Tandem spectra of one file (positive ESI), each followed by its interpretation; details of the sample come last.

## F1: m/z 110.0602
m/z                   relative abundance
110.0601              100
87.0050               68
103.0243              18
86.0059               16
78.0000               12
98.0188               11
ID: Best ion formula, uncertain: C6H8NO+. Some main peaks are unassigned, so the spectrum may be mixed. It comes off at 378 s.

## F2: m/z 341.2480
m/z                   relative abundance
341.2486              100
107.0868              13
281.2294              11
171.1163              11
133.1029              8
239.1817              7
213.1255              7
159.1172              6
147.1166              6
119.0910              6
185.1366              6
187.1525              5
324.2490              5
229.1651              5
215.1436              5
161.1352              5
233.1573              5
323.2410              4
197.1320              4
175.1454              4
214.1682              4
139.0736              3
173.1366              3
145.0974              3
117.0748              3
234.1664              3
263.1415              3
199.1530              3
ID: Composition C23H33O2+; not identified further. It comes off at 365 s.

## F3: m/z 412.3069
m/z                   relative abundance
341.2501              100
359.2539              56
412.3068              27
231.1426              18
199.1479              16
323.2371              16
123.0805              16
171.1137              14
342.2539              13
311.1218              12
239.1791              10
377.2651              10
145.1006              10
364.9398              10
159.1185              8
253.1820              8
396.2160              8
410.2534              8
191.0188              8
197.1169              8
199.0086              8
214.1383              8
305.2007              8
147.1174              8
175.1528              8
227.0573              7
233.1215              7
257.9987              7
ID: Tentatively Norcholic acid, CC(CC(=O)O)C1CCC2C3C(O)CC4CC(O)CCC4(C)C3CC(O)C12C or a related isomer (C23H38O5, [M+NH4]+). Class: Steroids and steroid derivatives. Estimated probability 0.58. It comes off at 366 s.
Chance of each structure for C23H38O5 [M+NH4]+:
- Norcholic acid, CC(CC(=O)O)C1CCC2C3C(O)CC4CC(O)CCC4(C)C3CC(O)C12C: 21%
- CC(CCC(=O)O)C1CCC2C1C(O)CC1C2C(O)CC2CC(O)CCC21C: 7%
- CC(CCC(=O)O)C1CCC2C3C(O)CC4CC(O)CCC4C3CC(O)C12C: 4%
- CC12CCC(O)CC1CC(O)C1C2CC(O)C2(C)C(CCCC(=O)O)CCC12: 4%
- something else: 64%

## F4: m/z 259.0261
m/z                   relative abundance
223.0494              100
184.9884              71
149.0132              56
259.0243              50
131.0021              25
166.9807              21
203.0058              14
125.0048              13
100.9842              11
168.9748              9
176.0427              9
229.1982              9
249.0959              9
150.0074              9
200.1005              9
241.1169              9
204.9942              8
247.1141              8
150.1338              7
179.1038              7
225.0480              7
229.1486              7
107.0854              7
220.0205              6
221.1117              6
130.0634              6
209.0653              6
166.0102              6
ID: Precursor loses HCl to 223.0494. Low-mass fragments fit 107.0854 C8H11+. It comes off at 389 s.

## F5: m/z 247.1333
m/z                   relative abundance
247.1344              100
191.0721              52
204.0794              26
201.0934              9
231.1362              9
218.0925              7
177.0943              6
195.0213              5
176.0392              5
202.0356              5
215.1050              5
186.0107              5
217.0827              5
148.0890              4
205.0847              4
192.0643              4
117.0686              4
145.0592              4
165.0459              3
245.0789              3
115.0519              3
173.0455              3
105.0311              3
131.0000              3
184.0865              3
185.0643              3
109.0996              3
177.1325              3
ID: Composition C15H19O3+; not identified further. This scan alone may not settle the call. Estimated probability 0.95. It comes off at 361 s.

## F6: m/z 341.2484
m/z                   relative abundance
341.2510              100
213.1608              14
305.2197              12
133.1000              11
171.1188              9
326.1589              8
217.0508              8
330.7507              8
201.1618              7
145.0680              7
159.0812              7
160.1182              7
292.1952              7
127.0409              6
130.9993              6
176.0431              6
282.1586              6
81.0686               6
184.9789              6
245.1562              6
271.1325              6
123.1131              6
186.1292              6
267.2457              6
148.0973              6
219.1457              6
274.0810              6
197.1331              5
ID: Best ion formula, uncertain: C23H33O2+. It comes off at 367 s.

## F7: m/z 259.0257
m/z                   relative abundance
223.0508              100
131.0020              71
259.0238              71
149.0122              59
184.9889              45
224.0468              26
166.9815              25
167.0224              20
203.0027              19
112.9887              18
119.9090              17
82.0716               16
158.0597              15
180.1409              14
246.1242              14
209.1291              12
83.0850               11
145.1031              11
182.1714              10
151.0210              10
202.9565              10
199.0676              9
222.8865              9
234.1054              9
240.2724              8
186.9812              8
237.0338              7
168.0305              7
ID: Likely metal adduct ion. Estimated probability 0.63. It comes off at 397 s.

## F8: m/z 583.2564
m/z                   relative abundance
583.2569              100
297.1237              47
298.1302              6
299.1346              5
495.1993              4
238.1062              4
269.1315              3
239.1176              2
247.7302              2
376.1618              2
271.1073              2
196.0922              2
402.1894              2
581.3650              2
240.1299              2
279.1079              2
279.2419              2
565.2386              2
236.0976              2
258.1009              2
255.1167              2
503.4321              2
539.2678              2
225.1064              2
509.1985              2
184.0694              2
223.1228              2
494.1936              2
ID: Ion C33H35N4O6+, likely [M+H]+ of C33H34N4O6; structure open. Estimated probability 0.79. It comes off at 397 s.
Chance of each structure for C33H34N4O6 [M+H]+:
- C=CC1=C(C)C(=O)NC1=Cc1[nH]c(Cc2[nH]c3c(c2CCC(=O)O)C(C)C2=C(C=C)C(=O)NC2=C3)c(CCC(=O)O)c1C: 10%
- COc1cn2c(c(Cc3c4n(cc(OC)c3=O)-c3c(ccnc3CC(C)C)C4O)c1=O)C(=O)c1ccnc(CC(C)C)c1-2 (in silico): 5%
- C=Cc1c(C=C2NC(=O)C(CCC(=O)O)=C2C)[nH]c(C=c2[nH]c(=CC3=NC(=O)C(CCC(=O)O)=C3C)c(C)c2C=C)c1C: 4%
- something else: 81%

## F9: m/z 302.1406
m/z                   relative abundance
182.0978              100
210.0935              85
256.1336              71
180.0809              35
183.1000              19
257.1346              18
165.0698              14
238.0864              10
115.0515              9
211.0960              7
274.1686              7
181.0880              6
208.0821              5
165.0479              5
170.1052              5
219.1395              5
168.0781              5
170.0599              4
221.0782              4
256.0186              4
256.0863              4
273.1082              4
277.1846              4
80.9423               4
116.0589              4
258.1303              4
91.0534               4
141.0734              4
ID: Best ion formula, uncertain: C17H20NO4+. Estimated probability 0.78. It comes off at 356 s.

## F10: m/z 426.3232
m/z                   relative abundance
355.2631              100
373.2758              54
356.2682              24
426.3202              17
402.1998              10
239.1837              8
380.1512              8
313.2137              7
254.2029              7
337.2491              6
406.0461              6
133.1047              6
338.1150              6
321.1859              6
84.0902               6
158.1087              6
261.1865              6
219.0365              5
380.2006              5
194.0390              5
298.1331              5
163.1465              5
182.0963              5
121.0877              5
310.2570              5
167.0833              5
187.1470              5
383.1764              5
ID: Ion C24H44NO5+, likely [M+NH4]+ of C24H40O5; structure open. Class: Steroids and steroid derivatives. Estimated probability 0.89. It comes off at 394 s.
Chance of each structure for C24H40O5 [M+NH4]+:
- cholic acid, CC(CCC(=O)O)C1CCC2C3C(O)CC4CC(O)CCC4(C)C3CC(O)C12C: 30%
- 1,3,12-Trihydroxycholan-24-oic acid, CC(CCC(=O)O)C1CCC2C3CCC4CC(O)CC(O)C4(C)C3CC(O)C12C: 7%
- 1beta,3alpha,7alpha-Trihydroxy-5beta-cholan-24-oic Acid, CC(CCC(=O)O)C1CCC2C3C(O)CC4CC(O)CC(O)C4(C)C3CCC12C: 6%
- CC(CCC(=O)O)C1CC(O)C2C3CCC4CC(O)CCC4(C)C3C(O)CC12C: 4%
- avicholic acid, CC(CCC(=O)O)C1C(O)CC2C3C(O)CC4CC(O)CCC4(C)C3CCC21C: 4%
- something else: 49%

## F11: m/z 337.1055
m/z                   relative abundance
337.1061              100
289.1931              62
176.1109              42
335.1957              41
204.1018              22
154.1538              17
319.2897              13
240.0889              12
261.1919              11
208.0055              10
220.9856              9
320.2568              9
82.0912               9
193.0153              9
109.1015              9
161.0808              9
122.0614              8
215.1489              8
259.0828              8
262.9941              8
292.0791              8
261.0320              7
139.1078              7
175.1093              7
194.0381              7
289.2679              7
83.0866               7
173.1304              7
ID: Best ion formula, uncertain: C18H18NaO5+. This spectrum alone may not be enough to confirm it. Some main peaks are unassigned, so the spectrum may be mixed. It comes off at 399 s.

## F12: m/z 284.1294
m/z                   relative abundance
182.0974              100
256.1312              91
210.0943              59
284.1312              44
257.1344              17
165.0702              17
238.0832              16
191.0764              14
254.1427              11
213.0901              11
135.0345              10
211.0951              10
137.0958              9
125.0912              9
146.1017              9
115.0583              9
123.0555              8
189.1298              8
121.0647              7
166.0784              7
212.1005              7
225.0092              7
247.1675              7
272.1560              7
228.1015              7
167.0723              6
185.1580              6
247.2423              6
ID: Best ion formula, uncertain: C17H18NO3+. It comes off at 357 s.

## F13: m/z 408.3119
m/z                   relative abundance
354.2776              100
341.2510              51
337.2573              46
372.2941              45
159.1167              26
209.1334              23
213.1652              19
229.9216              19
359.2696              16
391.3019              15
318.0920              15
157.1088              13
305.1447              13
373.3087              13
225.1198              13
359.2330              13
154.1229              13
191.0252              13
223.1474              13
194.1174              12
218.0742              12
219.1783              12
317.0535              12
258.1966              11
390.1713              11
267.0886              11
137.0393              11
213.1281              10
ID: Composition C24H42NO4+; not identified further. It comes off at 364 s.

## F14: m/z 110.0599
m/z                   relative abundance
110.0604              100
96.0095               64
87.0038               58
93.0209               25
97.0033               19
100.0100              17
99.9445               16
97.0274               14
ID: Best ion formula, uncertain: C6H8NO+. This scan alone may not settle the call. Some main peaks are unassigned, so the spectrum may be mixed. It comes off at 403 s.

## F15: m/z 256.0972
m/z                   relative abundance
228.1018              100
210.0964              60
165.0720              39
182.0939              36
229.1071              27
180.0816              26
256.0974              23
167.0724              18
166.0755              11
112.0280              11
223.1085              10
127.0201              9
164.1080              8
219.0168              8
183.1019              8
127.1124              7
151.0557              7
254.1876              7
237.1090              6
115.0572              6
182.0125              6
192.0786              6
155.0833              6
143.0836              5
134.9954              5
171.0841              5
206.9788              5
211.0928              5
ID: Composition C15H14NO3+; not identified further. This scan alone may not settle the call. It comes off at 362 s.

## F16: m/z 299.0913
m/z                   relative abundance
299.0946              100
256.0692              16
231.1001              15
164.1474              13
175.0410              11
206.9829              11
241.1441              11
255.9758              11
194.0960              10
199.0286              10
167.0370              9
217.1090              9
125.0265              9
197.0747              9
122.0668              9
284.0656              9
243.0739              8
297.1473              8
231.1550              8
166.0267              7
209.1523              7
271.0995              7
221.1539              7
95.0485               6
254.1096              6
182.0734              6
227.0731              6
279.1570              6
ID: Best ion formula, uncertain: C17H15O5+. It comes off at 364 s.

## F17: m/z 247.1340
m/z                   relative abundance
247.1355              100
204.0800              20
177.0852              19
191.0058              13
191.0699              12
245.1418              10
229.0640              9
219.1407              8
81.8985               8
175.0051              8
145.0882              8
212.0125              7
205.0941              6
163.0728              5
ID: Composition C15H19O3+; not identified further. This scan alone may not settle the call. It comes off at 363 s.

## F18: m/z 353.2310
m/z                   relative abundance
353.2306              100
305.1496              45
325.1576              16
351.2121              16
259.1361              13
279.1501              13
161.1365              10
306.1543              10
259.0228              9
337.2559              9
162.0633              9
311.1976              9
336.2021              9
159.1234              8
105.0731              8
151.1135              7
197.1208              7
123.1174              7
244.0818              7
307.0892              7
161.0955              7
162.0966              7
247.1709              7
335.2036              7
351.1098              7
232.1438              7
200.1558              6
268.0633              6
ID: Low-mass fragments fit 159.1234 C6H15N4O+, 123.1174 C9H15+. It comes off at 372 s.

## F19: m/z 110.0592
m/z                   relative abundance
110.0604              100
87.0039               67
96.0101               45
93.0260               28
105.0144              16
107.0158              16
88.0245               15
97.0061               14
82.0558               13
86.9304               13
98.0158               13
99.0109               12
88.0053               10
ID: Best ion formula, uncertain: C6H8NO+. This scan alone may not settle the call. Some main peaks are unassigned, so the spectrum may be mixed. It comes off at 402 s.

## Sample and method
Organism or sample type: Mus musculus
MS platform: maXis
Material: liver
Treatment: saline, Streptococcus
Project: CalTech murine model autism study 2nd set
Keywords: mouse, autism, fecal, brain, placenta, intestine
